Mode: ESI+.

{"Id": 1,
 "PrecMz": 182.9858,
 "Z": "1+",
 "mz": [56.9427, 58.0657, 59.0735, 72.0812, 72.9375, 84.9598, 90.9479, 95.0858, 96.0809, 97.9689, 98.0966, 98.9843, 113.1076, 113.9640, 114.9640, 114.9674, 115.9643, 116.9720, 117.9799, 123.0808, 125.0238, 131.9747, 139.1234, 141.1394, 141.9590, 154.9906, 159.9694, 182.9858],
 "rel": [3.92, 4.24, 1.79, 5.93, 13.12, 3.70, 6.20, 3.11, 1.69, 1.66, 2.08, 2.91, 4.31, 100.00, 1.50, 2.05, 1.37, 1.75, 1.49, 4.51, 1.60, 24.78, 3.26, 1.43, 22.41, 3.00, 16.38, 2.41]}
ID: Likely inorganic or metal-containing ion. (p = 0.80). RT 3.1 min.

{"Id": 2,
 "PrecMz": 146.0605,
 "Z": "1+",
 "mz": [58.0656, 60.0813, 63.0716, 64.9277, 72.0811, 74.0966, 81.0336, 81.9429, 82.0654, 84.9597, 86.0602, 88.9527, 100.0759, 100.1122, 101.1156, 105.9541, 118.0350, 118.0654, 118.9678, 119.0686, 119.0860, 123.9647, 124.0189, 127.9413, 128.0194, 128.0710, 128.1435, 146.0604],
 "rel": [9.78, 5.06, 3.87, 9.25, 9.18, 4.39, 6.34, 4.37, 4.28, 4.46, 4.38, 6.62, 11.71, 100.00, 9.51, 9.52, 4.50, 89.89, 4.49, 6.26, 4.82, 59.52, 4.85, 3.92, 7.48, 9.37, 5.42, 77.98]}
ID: The ion is C9H8NO+. RT 2.9 min.

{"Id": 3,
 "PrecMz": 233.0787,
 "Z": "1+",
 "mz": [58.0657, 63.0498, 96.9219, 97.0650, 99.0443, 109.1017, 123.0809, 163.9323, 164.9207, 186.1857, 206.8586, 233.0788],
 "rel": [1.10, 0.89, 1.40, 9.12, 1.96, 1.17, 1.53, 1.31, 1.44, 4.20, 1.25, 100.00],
 "ann": ["", "", "", "C6H9O+", "C5H7O2+", "C8H13+", "C8H11O+", "", "", "", "", "C11H14NaO4+ (precursor)"]}
ID: C11H14NaO4+; most likely C11H14O4 as [M+Na]+. No structure assigned. This scan alone may not settle the call. (p = 0.85). RT 3.2 min.

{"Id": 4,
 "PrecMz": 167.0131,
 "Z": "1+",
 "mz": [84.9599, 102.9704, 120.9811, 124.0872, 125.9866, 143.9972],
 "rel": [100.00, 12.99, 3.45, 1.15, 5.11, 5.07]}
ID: Likely inorganic or metal-containing ion. (p = 0.80). RT 2.9 min.

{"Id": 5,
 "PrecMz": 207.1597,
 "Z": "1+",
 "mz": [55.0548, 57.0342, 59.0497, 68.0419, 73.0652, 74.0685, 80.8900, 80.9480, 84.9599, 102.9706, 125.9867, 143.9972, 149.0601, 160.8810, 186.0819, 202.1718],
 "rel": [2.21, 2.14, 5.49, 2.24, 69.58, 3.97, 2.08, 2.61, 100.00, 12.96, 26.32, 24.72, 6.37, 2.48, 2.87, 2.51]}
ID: C10H23O4+; most likely C10H22O4 as [M+H]+. No structure assigned. Much of the strong signal is not assigned to this ion. RT 2.8 min.

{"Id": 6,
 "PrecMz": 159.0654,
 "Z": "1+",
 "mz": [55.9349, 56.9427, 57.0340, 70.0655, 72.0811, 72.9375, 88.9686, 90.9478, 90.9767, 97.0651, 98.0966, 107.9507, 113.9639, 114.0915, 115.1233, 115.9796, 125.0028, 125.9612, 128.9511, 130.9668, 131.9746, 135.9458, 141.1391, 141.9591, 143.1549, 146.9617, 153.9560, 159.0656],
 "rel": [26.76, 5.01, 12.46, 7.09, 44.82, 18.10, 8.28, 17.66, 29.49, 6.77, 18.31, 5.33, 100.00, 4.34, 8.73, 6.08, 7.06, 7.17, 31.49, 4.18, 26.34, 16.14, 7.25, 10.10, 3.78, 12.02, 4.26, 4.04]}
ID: The ion is C7H11O4+. This scan alone may not settle the call. Much of the strong signal is not assigned to this ion. RT 2.9 min.

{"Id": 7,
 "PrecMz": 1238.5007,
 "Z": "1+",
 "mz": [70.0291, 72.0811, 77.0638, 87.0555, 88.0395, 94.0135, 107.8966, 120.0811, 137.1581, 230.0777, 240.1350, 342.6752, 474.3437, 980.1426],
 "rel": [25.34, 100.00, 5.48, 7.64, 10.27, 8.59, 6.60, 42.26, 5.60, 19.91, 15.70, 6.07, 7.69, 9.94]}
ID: Fragments with one fitting formula: 120.0811 C8H10N+, 88.0395 C3H6NO2+, 87.0555 C3H7N2O+, 72.0811 C4H10N+, 70.0291 C3H4NO+. Formula: undetermined. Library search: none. RT 3.2 min.

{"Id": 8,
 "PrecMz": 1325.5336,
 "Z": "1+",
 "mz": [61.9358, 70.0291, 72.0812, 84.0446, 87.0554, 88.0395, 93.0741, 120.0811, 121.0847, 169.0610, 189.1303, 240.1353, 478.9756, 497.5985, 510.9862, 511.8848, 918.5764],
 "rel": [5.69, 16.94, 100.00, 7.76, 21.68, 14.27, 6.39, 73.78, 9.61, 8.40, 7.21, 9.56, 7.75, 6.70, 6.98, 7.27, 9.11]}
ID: Fragments with one fitting formula: 169.0610 C7H9N2O3+, 120.0811 C8H10N+, 88.0395 C3H6NO2+, 87.0554 C3H7N2O+, 84.0446 C4H6NO+, 72.0812 C4H10N+, 70.0291 C3H4NO+. Formula: undetermined. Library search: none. RT 3.0 min.

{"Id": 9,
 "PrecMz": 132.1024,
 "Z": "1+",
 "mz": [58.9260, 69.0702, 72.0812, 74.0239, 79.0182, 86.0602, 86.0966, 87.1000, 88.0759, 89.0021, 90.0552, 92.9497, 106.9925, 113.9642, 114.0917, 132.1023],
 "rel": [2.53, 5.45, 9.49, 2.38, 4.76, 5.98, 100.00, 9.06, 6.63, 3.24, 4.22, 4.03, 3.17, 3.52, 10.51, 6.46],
 "ann": ["", "C5H9+", "C4H10N+", "", "", "C4H8NO+", "C5H12N+", "", "C4H10NO+", "", "C3H8NO2+", "", "", "", "C6H12NO+", "C6H14NO2+ (precursor)"]}
ID: [M+H]+ of C6H13NO2; a weak lead is Leucine, CC(C)CC(N)C(=O)O or something close to it. Likely class: Carboxylic acids and derivatives. (p = 0.57). RT 2.9 min.
Structure candidates for C6H13NO2 [M+H]+, most likely first: Leucine, CC(C)CC(N)C(=O)O, p=57% | Isoleucine, CCC(C)C(N)C(=O)O, p=10% | other, p=33%

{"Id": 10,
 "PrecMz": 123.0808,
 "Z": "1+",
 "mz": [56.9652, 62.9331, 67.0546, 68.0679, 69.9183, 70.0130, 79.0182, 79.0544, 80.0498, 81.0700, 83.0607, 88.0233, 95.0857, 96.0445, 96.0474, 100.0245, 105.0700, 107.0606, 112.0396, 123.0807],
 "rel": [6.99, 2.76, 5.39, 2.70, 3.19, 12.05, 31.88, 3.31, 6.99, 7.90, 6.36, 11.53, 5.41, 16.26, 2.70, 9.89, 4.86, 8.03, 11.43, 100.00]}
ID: C8H11O+; most likely C8H10O as [M+H]+. No structure assigned. RT 3.0 min.

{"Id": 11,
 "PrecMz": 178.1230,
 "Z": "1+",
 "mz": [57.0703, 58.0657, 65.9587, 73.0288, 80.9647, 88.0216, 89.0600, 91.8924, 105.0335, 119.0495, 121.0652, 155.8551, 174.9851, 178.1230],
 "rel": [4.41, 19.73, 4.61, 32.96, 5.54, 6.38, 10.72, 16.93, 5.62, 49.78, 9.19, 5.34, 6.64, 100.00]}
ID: C11H16NO+; most likely C11H15NO as [M+H]+. No structure assigned. RT 2.7 min.

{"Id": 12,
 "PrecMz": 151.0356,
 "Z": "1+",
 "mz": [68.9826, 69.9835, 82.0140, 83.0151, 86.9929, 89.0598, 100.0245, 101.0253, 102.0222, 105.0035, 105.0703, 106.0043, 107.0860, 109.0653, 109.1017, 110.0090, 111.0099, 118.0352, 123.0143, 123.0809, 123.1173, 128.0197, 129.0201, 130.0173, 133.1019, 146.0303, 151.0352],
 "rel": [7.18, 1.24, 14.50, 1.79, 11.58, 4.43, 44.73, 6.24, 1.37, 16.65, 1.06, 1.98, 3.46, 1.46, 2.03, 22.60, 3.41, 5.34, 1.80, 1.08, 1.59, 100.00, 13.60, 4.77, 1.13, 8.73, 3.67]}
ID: Likely magnesium adduct ion: MgC5H7N2O2+. (p = 0.79). RT 3.0 min.

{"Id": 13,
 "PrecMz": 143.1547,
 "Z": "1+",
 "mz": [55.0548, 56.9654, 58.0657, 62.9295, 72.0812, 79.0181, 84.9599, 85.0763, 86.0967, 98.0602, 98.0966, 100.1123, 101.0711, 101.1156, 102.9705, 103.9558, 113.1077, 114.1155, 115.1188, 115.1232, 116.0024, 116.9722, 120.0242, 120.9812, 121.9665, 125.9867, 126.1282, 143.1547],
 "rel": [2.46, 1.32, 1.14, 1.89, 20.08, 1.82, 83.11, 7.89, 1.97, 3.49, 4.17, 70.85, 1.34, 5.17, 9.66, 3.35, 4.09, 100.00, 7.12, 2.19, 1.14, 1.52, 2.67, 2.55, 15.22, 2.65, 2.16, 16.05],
 "ann": ["", "", "", "", "C4H10N+", "", "", "C4H9N2+", "", "", "C6H12N+", "C6H14N+", "", "", "", "", "C6H13N2+", "", "", "", "", "", "", "", "", "", "", "C8H19N2+ (precursor)"]}
ID: C8H19N2+; most likely C8H18N2 as [M+H]+. No structure assigned. (p = 0.75). RT 3.2 min.

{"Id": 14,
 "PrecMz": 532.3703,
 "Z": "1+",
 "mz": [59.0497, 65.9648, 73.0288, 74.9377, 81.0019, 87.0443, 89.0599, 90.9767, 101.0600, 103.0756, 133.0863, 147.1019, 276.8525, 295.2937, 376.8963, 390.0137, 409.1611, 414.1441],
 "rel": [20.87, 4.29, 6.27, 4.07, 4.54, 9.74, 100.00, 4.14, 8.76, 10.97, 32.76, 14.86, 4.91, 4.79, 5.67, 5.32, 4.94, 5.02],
 "ann": ["C3H7O+", "", "C3H5O2+", "", "", "C4H7O2+", "C4H9O2+", "", "C5H9O2+", "C5H11O2+", "C6H13O3+", "C7H15O3+", "", "", "", "", "", ""]}
ID: C24H54NO11+; most likely C24H50O11 as [M+NH4]+. No structure assigned. Likely class: Organooxygen compounds. (p = 0.87). RT 3.2 min.
Structure candidates for C24H50O11 [M+NH4]+, most likely first: COCCOCCOCCOCCOCCOCCOCCOCCOCCOCCOC(C)C, p=17% | other, p=83%

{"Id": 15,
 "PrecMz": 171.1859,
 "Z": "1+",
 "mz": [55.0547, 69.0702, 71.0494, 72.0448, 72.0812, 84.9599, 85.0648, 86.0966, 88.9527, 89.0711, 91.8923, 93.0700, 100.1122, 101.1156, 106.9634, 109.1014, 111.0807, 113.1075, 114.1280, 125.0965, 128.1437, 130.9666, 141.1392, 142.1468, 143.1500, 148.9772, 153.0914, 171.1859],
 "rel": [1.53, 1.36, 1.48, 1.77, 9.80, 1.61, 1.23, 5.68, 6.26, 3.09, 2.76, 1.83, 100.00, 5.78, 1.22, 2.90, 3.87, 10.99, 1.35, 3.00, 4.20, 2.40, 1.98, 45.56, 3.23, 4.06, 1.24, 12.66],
 "ann": ["", "", "", "", "C4H10N+", "", "", "C5H12N+", "", "", "", "", "C6H14N+", "", "", "", "", "C6H13N2+", "", "", "C8H18N+", "", "", "", "", "", "", "C10H23N2+ (precursor)"]}
ID: C10H23N2+; most likely C10H22N2 as [M+H]+. No structure assigned. (p = 0.88). RT 2.9 min.
Structure candidates for C10H22N2 [M+H]+, most likely first: N,N,N',N'-tetraethylethene-1,2-diamine, CCN(C=CN(CC)CC)CC, p=17% | other, p=83%

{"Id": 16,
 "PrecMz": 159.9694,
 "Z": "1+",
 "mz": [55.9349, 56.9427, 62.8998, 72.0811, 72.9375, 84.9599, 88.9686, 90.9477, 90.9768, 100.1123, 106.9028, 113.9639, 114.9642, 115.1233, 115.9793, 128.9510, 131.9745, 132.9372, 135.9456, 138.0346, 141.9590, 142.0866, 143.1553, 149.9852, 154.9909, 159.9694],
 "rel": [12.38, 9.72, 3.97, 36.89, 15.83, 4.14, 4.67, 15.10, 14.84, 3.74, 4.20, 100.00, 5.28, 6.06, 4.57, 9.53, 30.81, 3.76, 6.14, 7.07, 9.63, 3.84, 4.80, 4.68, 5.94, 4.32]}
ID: Likely inorganic or metal-containing ion. (p = 0.80). RT 3.0 min.

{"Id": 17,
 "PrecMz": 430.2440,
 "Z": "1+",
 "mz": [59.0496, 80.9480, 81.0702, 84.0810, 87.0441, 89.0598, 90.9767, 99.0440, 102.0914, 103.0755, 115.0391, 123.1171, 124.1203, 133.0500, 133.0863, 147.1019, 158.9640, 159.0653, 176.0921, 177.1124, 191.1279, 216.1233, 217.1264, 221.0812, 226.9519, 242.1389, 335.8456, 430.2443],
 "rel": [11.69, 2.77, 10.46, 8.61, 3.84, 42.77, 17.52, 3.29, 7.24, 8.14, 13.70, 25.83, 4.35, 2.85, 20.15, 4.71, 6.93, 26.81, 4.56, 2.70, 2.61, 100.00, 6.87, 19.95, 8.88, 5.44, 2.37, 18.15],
 "ann": ["C3H7O+", "", "C6H9+", "C5H10N+", "", "C4H9O2+", "", "", "C5H12NO+", "C5H11O2+", "C5H7O3+", "C9H15+", "", "", "C6H13O3+", "C7H15O3+", "", "C7H11O4+", "C7H14NO4+", "", "", "C10H18NO4+", "", "C12H13O4+", "", "C12H20NO4+", "", "C21H36NO8+ (precursor)"]}
ID: Tentatively COC(=O)CCC(=O)OCCN1C(C)(C)CC(OC(=O)CCC(=O)OC)CC1(C)C (C21H35NO8, [M+H]+). (p = 0.66). RT 2.9 min.
Structure candidates for C21H35NO8 [M+H]+, most likely first: COC(=O)CCC(=O)OCCN1C(C)(C)CC(OC(=O)CCC(=O)OC)CC1(C)C, p=66% | other, p=34%

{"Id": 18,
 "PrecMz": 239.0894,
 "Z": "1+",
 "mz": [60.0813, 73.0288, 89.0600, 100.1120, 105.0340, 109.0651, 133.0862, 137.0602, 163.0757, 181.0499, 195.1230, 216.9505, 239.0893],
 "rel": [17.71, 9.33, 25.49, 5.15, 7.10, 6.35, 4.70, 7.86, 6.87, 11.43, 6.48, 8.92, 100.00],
 "ann": ["", "C3H5O2+", "C4H9O2+", "", "C7H5O+", "C7H9O+", "C6H13O3+", "C8H9O2+", "C10H11O2+", "", "", "", "C10H16NaO5+ (precursor)"]}
ID: Tentatively Lactone G (AA-DEG), O=C1CCCCC(=O)OCCOCCO1 (C10H16O5, [M+Na]+). Another ion of the same compound would help confirm this. (p = 0.58). RT 2.7 min.

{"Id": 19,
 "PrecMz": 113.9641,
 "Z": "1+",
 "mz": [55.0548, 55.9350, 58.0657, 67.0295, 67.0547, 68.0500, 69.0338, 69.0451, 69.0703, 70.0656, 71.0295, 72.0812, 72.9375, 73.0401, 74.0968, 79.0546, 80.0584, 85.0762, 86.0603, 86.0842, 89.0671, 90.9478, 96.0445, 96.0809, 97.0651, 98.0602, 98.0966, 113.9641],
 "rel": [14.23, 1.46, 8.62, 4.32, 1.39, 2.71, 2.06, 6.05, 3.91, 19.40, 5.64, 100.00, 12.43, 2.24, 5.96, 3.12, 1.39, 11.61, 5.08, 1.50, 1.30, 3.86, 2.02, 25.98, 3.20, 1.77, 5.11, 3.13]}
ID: Formula: undetermined. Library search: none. RT 2.8 min.

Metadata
Sample origin: Homo sapiens
Instrument: Q Exactive
Material: serum
Study: U19 T1000 Serum Untargeted Metabolomics
Tags: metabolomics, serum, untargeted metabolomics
